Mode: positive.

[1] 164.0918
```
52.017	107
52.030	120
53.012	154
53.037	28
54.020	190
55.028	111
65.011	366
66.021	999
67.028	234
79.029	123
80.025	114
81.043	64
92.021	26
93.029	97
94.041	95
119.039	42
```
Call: Likely 6-dimethylaminopurine, CN(C)c1ncnc2nc[nH]c12 (C7H9N5, [M+H]+). Estimated probability 0.87. RT 0.6 min.
Annotated peaks: 52.017 C3H2N+; 53.012 C2HN2+; 55.028 C2H3N2+; 67.028 C3H3N2+ (C4H7N3 lost); 79.029 C4H3N2+ (C3H7N3 lost); 80.025 C3H2N3+ (C4H8N2 lost); 81.043 C4H5N2+ (C3H5N3 lost); 94.041 C4H4N3+ (C3H6N2 lost)
Structure candidates for C7H9N5 [M+H]+, most likely first: 6-dimethylaminopurine, CN(C)c1ncnc2nc[nH]c12: 87%; something else: 13%

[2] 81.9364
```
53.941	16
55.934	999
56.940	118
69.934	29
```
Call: Reads as inorganic or metal-containing ion. Estimated probability 0.80. RT 0.7 min.

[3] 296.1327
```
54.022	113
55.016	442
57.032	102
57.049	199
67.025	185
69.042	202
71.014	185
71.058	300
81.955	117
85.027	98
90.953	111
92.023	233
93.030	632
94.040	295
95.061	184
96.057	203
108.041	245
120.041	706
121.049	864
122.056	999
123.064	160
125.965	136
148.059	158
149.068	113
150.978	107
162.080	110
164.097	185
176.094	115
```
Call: Likely N6,N6-Dimethyladenosine, CN(C)c1ncnc2c1ncn2C1OC(CO)C(O)C1O (C12H17N5O4, [M+H]+). Estimated probability 0.73. RT 0.8 min.
Annotated peaks: 57.032 C3H5O+; 71.014 C3H3O2+; 85.027 C4H5O2+; 92.023 C4H2N3+; 94.040 C4H4N3+; 95.061 C5H7N2+; 123.064 C4H11O4+; 148.059 C5H10NO4+; 176.094 C8H10N5+
Structure candidates for C12H17N5O4 [M+H]+, most likely first: N6,N6-Dimethyladenosine, CN(C)c1ncnc2c1ncn2C1OC(CO)C(O)C1O: 73%; something else: 27%

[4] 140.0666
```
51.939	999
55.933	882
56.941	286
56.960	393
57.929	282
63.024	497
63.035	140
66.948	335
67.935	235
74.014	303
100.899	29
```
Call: Best ion formula, uncertain: C5H11NNaO2+. Another ion of the same compound would help confirm this. Some main peaks are unassigned, so the spectrum may be mixed. RT 0.9 min.

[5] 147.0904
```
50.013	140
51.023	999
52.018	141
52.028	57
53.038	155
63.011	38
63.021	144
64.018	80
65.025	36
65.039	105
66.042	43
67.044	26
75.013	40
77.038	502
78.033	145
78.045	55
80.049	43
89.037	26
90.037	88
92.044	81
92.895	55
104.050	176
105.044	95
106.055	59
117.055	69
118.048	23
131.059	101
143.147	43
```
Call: Tentatively Dimethylbenzimidazole, Cc1cc2nc[nH]c2cc1C (C9H10N2, [M+H]+). Estimated probability 0.70. RT 1.0 min.
Annotated peaks: 51.023 C4H3+ (C5H8N2 lost); 52.018 C3H2N+ (C6H9N lost); 53.038 C4H5+ (C5H6N2 lost); 63.021 C5H3+ (C4H8N2 lost); 64.018 C4H2N+ (C5H9N lost); 65.039 C5H5+ (C4H6N2 lost); 77.038 C6H5+ (C3H6N2 lost); 78.033 C5H4N+ (C4H7N lost); 80.049 C5H6N+ (C4H5N lost); 104.050 C7H6N+ (C2H5N lost); 105.044 C6H5N2+ (C3H6 lost); 131.059 C8H7N2+ (CH4 lost)
Structure candidates for C9H10N2 [M+H]+, most likely first: Dimethylbenzimidazole, Cc1cc2nc[nH]c2cc1C: 70%; something else: 30%

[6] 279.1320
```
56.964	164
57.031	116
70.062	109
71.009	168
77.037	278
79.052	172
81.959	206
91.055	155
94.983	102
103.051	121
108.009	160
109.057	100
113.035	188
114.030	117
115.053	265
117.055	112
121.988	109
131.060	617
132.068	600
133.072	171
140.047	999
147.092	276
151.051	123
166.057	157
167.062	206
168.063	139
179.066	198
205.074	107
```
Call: Best ion formula, uncertain: C14H19N2O4+. Estimated probability 0.56. RT 1.0 min.
Annotated peaks: 77.037 C6H5+; 91.055 C7H7+; 103.051 C3H7N2O2+; 113.035 C4H5N2O2+; 115.053 C9H7+; 117.055 C5H9O3+; 131.060 C8H7N2+; 140.047 C10H6N+; 147.092 C9H11N2+; 151.051 C7H7N2O2+; 167.062 C11H7N2+
Structure candidates for C14H18N2O4 [M+H]+, most likely first: alpha-ribazole, Cc1cc2ncn(C3OC(CO)C(O)C3O)c2cc1C: 47%; something else: 53%

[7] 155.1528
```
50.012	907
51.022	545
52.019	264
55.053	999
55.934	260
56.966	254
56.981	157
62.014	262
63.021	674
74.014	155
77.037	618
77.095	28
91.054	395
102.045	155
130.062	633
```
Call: Composition C9H19N2+; not identified further. A better scan would help confirm this. Some main peaks are unassigned, so the spectrum may be mixed. RT 1.0 min.

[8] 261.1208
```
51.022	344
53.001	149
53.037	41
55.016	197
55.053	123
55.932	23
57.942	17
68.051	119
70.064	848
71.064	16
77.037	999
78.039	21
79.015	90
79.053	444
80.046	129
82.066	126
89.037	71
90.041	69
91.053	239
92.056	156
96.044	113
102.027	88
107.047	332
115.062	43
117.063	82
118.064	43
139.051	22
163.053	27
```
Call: [M+H]+ of C14H16N2O3; probably cyclo(tyrosyl-prolyl), O=C1NC(Cc2ccc(O)cc2)C(=O)N2CCCC12 or a near isomer. Estimated probability 0.89. RT 1.1 min.
Annotated peaks: 51.022 C4H3+; 53.001 C3HO+; 53.037 C4H5+; 55.053 C4H7+; 70.064 C4H8N+; 77.037 C6H5+; 79.053 C6H7+; 82.066 C5H8N+; 89.037 C7H5+; 91.053 C7H7+; 96.044 C5H6NO+; 107.047 C7H7O+; 118.064 C8H8N+
Structure candidates for C14H16N2O3 [M+H]+, most likely first: cyclo(tyrosyl-prolyl), O=C1NC(Cc2ccc(O)cc2)C(=O)N2CCCC12: 89%; something else: 11%

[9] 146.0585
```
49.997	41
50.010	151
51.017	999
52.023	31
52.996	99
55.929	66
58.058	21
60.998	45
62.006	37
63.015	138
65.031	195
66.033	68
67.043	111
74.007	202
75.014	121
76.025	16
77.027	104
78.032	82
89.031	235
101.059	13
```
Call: Composition C9H8NO+; not identified further. Some main peaks are unassigned, so the spectrum may be mixed. RT 1.1 min.

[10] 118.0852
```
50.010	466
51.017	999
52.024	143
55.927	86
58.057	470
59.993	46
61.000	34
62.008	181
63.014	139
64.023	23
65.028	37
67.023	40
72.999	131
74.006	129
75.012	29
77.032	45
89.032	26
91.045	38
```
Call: Composition C5H12NO2+; not identified further. A better scan would help confirm this. Some main peaks are unassigned, so the spectrum may be mixed. RT 1.1 min.

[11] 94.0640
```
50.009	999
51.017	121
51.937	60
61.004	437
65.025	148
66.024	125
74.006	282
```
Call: Best ion formula, uncertain: C6H8N+. A better scan would help confirm this. Some main peaks are unassigned, so the spectrum may be mixed. RT 1.2 min.

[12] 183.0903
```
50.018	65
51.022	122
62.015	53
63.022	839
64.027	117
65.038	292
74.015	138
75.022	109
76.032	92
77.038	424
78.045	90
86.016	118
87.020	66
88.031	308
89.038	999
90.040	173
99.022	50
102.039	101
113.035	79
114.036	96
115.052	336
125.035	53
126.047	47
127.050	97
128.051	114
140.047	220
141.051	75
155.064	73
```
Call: Tentatively Harman, Cc1nccc2c1[nH]c1ccccc12 (C12H10N2, [M+H]+). Estimated probability 0.53. RT 1.2 min.
Annotated peaks: 51.022 C4H3+; 63.022 C5H3+; 65.038 C5H5+; 77.038 C6H5+; 89.038 C7H5+ (C5H6N2 lost); 115.052 C9H7+ (C3H4N2 lost)
Structure candidates for C12H10N2 [M+H]+, most likely first: Harman, Cc1nccc2c1[nH]c1ccccc12: 53%; Marinoquinoline A, Cc1nc2ccccc2c2cc[nH]c12: 3%; something else: 44%

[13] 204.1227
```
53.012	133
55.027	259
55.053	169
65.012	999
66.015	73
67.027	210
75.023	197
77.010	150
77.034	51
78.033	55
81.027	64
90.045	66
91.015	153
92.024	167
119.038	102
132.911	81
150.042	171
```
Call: C10H14N5+; most likely C10H13N5 as [M+H]+. No structure assigned. A better scan would help confirm this. Estimated probability 0.73. RT 1.2 min.
Annotated peaks: 53.012 C2HN2+; 55.027 C2H3N2+; 55.053 C4H7+; 65.012 C3HN2+; 78.033 C5H4N+; 92.024 C4H2N3+
Structure candidates for C10H13N5 [M+H]+, most likely first: 3-(3-methylbut-2-enyl)-9H-purin-6-imine, CC(C)=CCn1cnc(=N)c2nc[nH]c21: 9%; 9-(3-methylbut-2-enyl)purin-6-amine, CC(C)=CCn1cnc2c(N)ncnc21: 4%; something else: 87%

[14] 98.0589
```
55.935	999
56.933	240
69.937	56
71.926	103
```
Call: Reads as inorganic or metal-containing ion. A better scan would help confirm this. Estimated probability 0.74. RT 1.3 min.

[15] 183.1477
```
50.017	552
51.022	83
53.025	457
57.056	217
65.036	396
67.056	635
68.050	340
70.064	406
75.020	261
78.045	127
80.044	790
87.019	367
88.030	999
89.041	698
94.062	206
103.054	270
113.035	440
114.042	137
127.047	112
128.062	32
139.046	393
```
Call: Best ion formula, uncertain: C10H19N2O+. A better scan would help confirm this. Some main peaks are unassigned, so the spectrum may be mixed. RT 1.3 min.

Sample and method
Organism: Antarctic bacteria
Mass spectrometer: Agilent QTOF
Sample: medium: IMA; treatment: lipopolysaccharide (LPS)
Study: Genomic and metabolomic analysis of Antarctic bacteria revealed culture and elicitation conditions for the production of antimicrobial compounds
